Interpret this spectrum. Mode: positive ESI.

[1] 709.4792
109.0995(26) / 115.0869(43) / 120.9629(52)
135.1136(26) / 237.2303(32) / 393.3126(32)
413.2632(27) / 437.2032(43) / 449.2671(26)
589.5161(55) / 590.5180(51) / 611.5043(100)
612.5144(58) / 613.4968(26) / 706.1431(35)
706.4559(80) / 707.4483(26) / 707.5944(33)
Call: A weak lead: PA 35:2, C38H71O8P, [M+Na]+. It comes off at 651 s.

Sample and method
MS platform: maXis
Sample metadata: method: reverse phase C18, ESI positive, maXis Q-TOF; run type: blank
Study: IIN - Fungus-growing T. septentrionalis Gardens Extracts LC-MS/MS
Keywords: Trachymyrmex septentrionalis, Fungus-growing ants
Repository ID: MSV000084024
